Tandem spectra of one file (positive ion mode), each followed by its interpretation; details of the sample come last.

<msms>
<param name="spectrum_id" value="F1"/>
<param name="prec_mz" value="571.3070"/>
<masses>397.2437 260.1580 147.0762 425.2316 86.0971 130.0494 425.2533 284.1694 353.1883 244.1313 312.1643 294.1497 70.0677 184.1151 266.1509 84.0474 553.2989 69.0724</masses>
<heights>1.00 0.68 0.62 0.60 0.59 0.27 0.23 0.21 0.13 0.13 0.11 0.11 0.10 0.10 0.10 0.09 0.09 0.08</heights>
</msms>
Low-mass fragments fit 130.0494 C5H8NO3+, 86.0971 C5H12N+. Formula: undetermined. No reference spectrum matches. tR 10.2 min.

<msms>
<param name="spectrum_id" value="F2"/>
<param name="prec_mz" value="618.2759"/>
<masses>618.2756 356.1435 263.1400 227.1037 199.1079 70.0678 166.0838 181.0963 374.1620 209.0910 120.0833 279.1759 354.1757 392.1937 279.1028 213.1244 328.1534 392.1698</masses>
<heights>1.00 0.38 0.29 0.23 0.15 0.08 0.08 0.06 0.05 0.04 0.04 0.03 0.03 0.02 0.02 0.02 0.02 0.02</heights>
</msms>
Ion C29H40N5O10+, likely [M+H]+ of C29H39N5O10; structure open. tR 10.1 min.
Annotated peaks: 181.0963 C9H13N2O2+ | 199.1079 C9H15N2O3+ | 213.1244 C10H17N2O3+ | 227.1037 C10H15N2O4+ | 263.1400 C14H19N2O3+ | 279.1028 C18H15O3+ | 279.1759 C20H23O+ | 618.2756 C29H40N5O10+ precursor

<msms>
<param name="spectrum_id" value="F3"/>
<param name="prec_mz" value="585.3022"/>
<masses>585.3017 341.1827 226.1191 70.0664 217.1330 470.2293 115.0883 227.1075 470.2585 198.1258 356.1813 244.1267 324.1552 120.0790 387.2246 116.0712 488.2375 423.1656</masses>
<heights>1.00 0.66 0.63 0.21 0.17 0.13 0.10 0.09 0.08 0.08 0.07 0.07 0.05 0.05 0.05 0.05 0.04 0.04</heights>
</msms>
Low-mass fragments fit 116.0712 C5H10NO2+, 70.0664 C4H8N+. Formula: undetermined. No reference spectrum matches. tR 10.2 min.

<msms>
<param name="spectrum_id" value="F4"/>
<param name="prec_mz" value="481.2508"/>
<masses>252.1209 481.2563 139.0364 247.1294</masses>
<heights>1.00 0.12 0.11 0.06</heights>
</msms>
Best ion formula, uncertain: C22H38N2NaO8+. Another ion of the same compound would help confirm this. tR 10.2 min.
Annotated peaks: 139.0364 C5H8NaO3+ | 252.1209 C11H19NNaO4+ | 481.2563 C22H38N2NaO8+ precursor

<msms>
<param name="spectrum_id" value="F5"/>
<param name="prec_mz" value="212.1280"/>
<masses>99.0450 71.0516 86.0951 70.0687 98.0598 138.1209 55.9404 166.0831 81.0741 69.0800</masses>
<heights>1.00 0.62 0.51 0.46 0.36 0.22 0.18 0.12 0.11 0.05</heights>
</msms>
Ion C11H18NO3+, likely [M+H]+ of C11H17NO3; structure open. tR 10.2 min.

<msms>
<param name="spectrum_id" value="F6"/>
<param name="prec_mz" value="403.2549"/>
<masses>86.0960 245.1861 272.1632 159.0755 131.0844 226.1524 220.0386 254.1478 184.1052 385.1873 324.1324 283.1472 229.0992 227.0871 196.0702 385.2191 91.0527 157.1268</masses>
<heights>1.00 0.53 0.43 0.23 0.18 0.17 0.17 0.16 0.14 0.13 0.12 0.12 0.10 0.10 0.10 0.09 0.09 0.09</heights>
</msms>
Best ion formula, uncertain: C18H35N4O6+. tR 10.2 min.
Annotated peaks: 86.0960 C5H12N+ | 131.0844 C10H11+ | 159.0755 C6H11N2O3+ | 196.0702 C8H10N3O3+ | 245.1861 C12H25N2O3+ (loss of C6H10N2O3)

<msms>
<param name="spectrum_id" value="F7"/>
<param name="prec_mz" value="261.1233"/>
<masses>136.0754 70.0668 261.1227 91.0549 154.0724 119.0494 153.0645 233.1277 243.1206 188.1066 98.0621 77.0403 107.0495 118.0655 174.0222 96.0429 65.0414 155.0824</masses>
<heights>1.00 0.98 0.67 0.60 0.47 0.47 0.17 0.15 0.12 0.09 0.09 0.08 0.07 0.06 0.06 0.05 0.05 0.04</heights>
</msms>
Losses from the precursor: CO to 233.1277. Low-mass fragments fit 118.0655 C8H8N+, 91.0549 C7H7+. Formula: undetermined. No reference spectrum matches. tR 10.1 min.

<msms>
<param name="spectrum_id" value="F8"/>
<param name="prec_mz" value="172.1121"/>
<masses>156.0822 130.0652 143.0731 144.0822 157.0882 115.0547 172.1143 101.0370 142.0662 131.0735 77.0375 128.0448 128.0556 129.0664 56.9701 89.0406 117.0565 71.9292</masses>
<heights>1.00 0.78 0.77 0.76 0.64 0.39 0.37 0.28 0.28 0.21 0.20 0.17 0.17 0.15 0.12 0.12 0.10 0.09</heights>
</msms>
Ion formula C12H14N+; adduct and structure open. May be an in-source fragment. tR 10.2 min.
Annotated peaks: 77.0375 C6H5+ (loss of C6H9N) | 115.0547 C9H7+ (loss of C3H7N) | 130.0652 C9H8N+ (loss of C3H6) | 131.0735 C9H9N+• | 142.0662 C10H8N+ (loss of C2H6) | 143.0731 C10H9N+• | 157.0882 C11H11N+•

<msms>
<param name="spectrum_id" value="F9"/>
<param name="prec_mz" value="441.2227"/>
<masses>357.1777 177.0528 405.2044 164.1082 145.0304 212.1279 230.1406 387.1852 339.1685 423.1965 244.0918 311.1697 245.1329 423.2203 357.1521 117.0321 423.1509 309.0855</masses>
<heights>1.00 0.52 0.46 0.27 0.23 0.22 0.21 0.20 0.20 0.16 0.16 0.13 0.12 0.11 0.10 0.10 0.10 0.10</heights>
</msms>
Losses from the precursor: 2 H2O to 405.2044. Low-mass fragments fit 164.1082 C10H14NO+. Formula: undetermined. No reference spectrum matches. tR 10.1 min.

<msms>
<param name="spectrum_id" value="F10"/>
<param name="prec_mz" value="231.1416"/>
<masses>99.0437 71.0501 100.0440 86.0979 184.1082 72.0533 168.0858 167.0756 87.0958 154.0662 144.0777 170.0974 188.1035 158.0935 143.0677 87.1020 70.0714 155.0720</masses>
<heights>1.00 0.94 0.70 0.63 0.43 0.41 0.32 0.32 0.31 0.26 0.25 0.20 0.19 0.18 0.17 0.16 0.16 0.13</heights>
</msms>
Ion formula C11H20NO4+; adduct and structure open. The selected precursor is its M+1 isotope peak. tR 10.2 min.

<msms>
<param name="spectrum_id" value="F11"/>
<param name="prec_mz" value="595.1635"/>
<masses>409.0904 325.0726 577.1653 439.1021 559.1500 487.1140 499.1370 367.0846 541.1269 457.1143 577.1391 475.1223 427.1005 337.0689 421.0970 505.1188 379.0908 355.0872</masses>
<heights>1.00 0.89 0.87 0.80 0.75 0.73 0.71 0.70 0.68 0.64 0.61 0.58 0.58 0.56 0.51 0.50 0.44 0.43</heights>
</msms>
Ion formula C27H31O15+; adduct and structure open. tR 10.1 min.

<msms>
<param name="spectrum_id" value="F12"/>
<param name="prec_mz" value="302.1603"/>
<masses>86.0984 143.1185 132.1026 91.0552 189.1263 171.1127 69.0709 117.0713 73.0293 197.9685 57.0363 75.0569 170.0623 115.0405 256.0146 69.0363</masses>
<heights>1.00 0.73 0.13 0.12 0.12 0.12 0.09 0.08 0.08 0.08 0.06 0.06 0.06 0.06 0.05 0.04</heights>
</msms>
Low-mass fragments fit 143.1185 C7H15N2O+, 132.1026 C6H14NO2+, 91.0552 C7H7+, 73.0293 C3H5O2+, 69.0709 C5H9+. Formula: undetermined. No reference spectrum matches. tR 10.2 min.

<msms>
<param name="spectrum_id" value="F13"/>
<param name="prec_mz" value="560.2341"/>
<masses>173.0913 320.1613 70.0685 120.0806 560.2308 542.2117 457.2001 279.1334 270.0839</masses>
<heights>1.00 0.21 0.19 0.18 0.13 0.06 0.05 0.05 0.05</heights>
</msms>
Ion C26H34N5O9+, likely [M+H]+ of C26H33N5O9; structure open. tR 10.1 min.
Annotated peaks: 120.0806 C8H10N+ | 173.0913 C7H13N2O3+ | 279.1334 C14H19N2O4+ | 320.1613 C16H22N3O4+ | 457.2001 C24H29N2O7+ (loss of C2H5N3O2) | 560.2308 C26H34N5O9+ precursor
Possible structures for C26H33N5O9 [M+H]+ (probability): O=C(O)CCC(NC(=O)C1CCC(=O)N1)C(=O)NC(Cc1ccccc1)C(=O)N1CCCC1C(=O)NCC(=O)O (in silico): 21% | other: 79%

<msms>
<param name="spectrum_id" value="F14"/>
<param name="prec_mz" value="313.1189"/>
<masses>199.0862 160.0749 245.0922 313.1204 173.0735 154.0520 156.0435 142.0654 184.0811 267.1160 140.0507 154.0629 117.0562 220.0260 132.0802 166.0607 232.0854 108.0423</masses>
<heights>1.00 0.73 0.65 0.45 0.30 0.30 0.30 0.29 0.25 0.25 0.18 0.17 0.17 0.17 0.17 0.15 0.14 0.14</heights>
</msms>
Low-mass fragments fit 142.0654 C10H8N+. Formula: undetermined. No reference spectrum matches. tR 10.2 min.

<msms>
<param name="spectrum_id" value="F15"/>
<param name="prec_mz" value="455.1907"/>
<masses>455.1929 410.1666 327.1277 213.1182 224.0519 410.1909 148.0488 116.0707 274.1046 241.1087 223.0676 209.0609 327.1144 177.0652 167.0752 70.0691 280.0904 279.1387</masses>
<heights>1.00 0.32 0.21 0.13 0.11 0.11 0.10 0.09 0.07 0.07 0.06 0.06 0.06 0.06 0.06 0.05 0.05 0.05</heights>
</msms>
Low-mass fragments fit 116.0707 C5H10NO2+. Formula: undetermined. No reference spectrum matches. tR 10.2 min.

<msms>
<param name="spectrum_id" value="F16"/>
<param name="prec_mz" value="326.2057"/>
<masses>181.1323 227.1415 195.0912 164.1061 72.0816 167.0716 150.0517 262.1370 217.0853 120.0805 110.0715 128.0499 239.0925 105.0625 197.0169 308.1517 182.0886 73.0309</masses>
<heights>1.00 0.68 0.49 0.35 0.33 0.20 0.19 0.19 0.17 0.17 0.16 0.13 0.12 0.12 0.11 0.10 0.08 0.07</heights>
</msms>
Low-mass fragments fit 120.0805 C8H10N+, 72.0816 C4H10N+. Formula: undetermined. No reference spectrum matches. tR 10.2 min.

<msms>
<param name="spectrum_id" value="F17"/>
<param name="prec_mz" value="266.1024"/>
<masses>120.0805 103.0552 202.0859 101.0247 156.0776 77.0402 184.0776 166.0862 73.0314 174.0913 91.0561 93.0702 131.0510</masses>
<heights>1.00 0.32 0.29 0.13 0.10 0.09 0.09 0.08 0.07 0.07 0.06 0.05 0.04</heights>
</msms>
[M+H]+ of C13H15NO5; best candidate, uncertain: N-succinyl-phenylalanine, O=C(O)CCC(=O)NC(Cc1ccccc1)C(=O)O. Likely class: Carboxylic acids and derivatives. tR 10.1 min.
Annotated peaks: 93.0702 C7H9+ (loss of C6H7NO5) | 103.0552 C8H7+ (loss of C5H9NO5) | 120.0805 C8H10N+ (loss of C5H6O5) | 166.0862 C9H12NO2+ (loss of C4H4O3) | 174.0913 C11H12NO+ (loss of C2H4O4) | 202.0859 C12H12NO2+ (loss of CH2O2 + H2O)
Possible structures for C13H15NO5 [M+H]+ (probability): N-succinyl-phenylalanine, O=C(O)CCC(=O)NC(Cc1ccccc1)C(=O)O: 67% | other: 33%

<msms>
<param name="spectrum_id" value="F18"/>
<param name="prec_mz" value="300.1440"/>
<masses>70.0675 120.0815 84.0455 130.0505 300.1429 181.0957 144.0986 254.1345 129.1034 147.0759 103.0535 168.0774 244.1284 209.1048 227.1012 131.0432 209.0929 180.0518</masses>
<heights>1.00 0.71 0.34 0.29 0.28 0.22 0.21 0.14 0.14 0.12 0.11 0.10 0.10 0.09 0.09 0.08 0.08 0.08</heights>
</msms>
Losses from the precursor: C6H12O6 to 120.0815. Low-mass fragments fit 147.0759 C5H11N2O3+, 130.0505 C5H8NO3+, 129.1034 C6H13N2O+, 120.0815 C8H10N+, 84.0455 C4H6NO+. Formula: undetermined. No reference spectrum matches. tR 10.3 min.

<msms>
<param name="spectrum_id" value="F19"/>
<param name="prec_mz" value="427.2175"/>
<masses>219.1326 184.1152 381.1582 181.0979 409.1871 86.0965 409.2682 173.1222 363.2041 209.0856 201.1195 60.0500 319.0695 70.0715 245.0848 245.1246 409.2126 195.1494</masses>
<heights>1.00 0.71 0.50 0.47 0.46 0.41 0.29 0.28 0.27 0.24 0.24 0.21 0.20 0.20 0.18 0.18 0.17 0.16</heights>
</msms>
Best ion formula, uncertain: C19H31N4O7+. This scan alone may not settle the call. tR 10.2 min.

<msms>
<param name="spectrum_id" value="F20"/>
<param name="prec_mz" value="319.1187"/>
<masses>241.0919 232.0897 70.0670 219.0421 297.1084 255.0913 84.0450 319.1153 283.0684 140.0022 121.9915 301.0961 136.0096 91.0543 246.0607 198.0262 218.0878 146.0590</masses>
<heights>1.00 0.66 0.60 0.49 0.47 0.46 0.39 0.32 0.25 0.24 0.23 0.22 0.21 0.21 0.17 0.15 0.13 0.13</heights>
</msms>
Low-mass fragments fit 91.0543 C7H7+, 84.0450 C4H6NO+. Formula: undetermined. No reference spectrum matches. tR 10.3 min.

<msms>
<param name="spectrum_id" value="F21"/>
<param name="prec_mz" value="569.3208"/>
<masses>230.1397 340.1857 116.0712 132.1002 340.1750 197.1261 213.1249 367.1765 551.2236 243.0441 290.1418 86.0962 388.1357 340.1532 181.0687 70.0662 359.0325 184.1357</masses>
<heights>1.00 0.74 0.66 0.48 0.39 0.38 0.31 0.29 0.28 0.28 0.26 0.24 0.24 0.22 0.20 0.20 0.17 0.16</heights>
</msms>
Low-mass fragments fit 116.0712 C5H10NO2+, 86.0962 C5H12N+, 70.0662 C4H8N+. Formula: undetermined. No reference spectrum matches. tR 10.2 min.

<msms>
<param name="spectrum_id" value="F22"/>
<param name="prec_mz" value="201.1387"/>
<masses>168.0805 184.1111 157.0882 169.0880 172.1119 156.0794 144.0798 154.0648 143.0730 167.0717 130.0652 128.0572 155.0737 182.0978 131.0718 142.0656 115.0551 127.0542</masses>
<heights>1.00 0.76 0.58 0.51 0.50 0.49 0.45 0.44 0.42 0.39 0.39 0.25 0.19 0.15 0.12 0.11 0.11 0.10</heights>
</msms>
Ion C13H17N2+, likely [M+H]+ of C13H16N2; structure open. tR 10.2 min.
Annotated peaks: 115.0551 C9H7+ (loss of C4H10N2) | 127.0542 C10H7+ (loss of C3H10N2) | 130.0652 C9H8N+ (loss of C4H9N) | 131.0718 C9H9N+• | 142.0656 C10H8N+ (loss of C3H9N) | 143.0730 C10H9N+• | 144.0798 C10H10N+ (loss of C3H7N) | 155.0737 C11H9N+• | 157.0882 C11H11N+• | 169.0880 C12H11N+• | 172.1119 C12H14N+ (loss of CH3N) | 184.1111 C13H14N+ (loss of NH3)

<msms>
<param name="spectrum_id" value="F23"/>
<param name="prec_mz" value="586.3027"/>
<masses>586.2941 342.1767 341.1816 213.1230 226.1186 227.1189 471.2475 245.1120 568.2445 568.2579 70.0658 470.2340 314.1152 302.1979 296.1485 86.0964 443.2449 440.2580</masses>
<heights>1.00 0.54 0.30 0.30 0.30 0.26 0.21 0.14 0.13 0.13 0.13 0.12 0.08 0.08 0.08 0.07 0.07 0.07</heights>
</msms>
Low-mass fragments fit 86.0964 C5H12N+, 70.0658 C4H8N+. Formula: undetermined. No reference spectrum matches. tR 10.2 min.

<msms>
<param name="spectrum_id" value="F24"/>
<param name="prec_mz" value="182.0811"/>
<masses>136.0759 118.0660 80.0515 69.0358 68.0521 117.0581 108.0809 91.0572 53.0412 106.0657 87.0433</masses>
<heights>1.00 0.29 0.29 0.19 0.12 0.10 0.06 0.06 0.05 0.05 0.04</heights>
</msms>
Best ion formula, uncertain: C9H12NO3+. May be an in-source fragment. tR 10.2 min.
Annotated peaks: 87.0433 C4H7O2+ (loss of C5H5NO) | 106.0657 C7H8N+ (loss of C2H4O3) | 108.0809 C7H10N+ (loss of C2H2O3) | 117.0581 C8H7N+• | 118.0660 C8H8N+ (loss of CH2O2 + H2O) | 136.0759 C8H10NO+ (loss of CH2O2)

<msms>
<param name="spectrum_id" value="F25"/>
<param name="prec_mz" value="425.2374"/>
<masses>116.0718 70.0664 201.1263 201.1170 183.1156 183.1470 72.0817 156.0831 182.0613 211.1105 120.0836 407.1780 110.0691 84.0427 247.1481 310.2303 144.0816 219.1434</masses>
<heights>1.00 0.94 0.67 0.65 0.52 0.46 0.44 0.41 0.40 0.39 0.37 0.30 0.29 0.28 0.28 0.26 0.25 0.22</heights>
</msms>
Ion C20H33N4O6+, likely [M+H]+ of C20H32N4O6; structure open. This scan alone may not settle the call. tR 10.2 min.
Annotated peaks: 70.0664 C4H8N+ | 72.0817 C4H10N+ | 116.0718 C5H10NO2+ | 144.0816 C10H10N+ | 182.0613 C12H8NO+ | 183.1156 C14H15+

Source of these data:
Source given for the study: vinegar
MS platform: Agilent 5977B,  TripleTOF5600
Material: commercial vinegar
Study: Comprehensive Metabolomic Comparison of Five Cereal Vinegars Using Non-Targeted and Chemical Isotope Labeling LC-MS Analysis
